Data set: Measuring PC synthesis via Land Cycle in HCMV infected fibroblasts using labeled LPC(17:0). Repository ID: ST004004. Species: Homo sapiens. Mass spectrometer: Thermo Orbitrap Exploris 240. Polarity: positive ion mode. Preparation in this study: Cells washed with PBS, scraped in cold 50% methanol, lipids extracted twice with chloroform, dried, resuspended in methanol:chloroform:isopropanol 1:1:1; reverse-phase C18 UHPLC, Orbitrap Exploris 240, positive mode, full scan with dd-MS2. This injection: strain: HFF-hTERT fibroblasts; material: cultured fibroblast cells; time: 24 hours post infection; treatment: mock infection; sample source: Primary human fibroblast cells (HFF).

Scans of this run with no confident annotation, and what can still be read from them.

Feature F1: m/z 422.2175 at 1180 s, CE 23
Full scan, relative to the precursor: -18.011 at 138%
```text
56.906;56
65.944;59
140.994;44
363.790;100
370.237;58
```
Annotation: Tentative composition C22H32NO7+. A better scan would help confirm this. Some main peaks are unassigned, so the spectrum may be mixed.

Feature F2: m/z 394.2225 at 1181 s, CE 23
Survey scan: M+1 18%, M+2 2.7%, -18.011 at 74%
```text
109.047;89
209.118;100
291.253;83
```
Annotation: Tentative composition C21H32NO6+. Another ion of the same compound would help confirm this.

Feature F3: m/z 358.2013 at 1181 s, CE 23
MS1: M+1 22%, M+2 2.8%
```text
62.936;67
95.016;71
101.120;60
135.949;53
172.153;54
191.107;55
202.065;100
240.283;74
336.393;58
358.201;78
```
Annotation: Tentative composition C21H28NO4+. A better scan would help confirm this.

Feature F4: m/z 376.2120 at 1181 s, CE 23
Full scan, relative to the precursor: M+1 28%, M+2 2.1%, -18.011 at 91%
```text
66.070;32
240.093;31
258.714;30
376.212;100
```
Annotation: Tentative composition C21H30NO5+. A better scan would help confirm this.

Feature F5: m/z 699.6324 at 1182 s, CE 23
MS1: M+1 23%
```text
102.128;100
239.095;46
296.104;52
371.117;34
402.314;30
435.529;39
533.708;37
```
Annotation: Ion formula C42H84NO6+; adduct and structure open. The selected precursor is its M+1 isotope peak.

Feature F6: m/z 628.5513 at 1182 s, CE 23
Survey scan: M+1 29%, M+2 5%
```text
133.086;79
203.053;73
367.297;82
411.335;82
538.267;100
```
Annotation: Tentative composition C37H74NO6+. A better scan would help confirm this.

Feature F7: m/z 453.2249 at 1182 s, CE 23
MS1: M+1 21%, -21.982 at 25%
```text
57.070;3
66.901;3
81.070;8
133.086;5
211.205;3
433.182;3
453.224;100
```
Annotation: Tentative composition C25H34NaO6+. Another ion of the same compound would help confirm this.
Peak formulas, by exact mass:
57.070 C4H9+
81.070 C6H9+
211.205 C14H27O+
453.224 C25H34NaO6+ (precursor)

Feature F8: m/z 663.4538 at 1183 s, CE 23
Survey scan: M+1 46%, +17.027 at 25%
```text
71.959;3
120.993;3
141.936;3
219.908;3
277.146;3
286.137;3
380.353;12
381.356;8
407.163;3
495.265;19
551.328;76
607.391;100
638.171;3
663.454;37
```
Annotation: Likely Tris(2,4-di-tert-butylphenyl)phosphate, CC(C)(C)c1ccc(OP(=O)(Oc2ccc(C(C)(C)C)cc2C(C)(C)C)Oc2ccc(C(C)(C)C)cc2C(C)(C)C)c(C(C)(C)C)c1 (C42H63O4P, [M+H]+). Class: Organic phosphoric acids and derivatives.
Peak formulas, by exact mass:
495.265 C30H40O4P+
551.328 C34H48O4P+
607.391 C38H56O4P+ loss of C4H8
663.454 C42H64O4P+ (precursor)
Candidates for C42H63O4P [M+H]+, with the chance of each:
Tris(2,4-di-tert-butylphenyl)phosphate, CC(C)(C)c1ccc(OP(=O)(Oc2ccc(C(C)(C)C)cc2C(C)(C)C)Oc2ccc(C(C)(C)C)cc2C(C)(C)C)c(C(C)(C)C)c1 0.78
none of these 0.22

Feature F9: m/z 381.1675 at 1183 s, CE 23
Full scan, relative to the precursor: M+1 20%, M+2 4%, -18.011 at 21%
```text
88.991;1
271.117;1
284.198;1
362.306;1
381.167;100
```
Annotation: Tentative composition C21H26NaO5+. Another ion of the same compound would help confirm this.

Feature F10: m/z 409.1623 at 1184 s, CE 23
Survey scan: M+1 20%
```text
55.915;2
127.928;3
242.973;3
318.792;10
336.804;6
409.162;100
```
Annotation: Tentative composition C22H26NaO6+. Another ion of the same compound would help confirm this.

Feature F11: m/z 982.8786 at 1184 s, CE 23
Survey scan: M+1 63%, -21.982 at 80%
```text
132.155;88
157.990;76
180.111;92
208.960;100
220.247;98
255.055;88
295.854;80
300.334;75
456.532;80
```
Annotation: Tentative composition C63H116NO6+. A better scan would help confirm this. Some main peaks are unassigned, so the spectrum may be mixed.

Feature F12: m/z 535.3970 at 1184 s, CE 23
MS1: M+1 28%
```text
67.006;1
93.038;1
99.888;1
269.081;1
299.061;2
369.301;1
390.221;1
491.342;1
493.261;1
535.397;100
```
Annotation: Tentative composition C30H56NaO6+. Another ion of the same compound would help confirm this.

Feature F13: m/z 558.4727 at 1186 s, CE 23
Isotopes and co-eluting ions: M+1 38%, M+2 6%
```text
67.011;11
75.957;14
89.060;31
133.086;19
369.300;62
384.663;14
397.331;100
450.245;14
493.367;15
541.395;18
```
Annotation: Tentative composition C32H64NO6+.
Peak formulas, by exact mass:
369.300 C22H41O4+
397.331 C24H45O4+

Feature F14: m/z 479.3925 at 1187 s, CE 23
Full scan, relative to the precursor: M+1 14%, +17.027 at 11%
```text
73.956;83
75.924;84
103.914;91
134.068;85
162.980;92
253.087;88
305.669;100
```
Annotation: Tentative composition C29H52NO4+. The selected precursor is its M+1 isotope peak.

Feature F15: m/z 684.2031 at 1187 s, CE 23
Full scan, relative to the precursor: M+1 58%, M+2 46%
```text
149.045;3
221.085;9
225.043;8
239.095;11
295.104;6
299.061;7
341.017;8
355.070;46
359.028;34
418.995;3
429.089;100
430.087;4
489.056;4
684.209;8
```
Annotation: Reads as siloxane background ion.
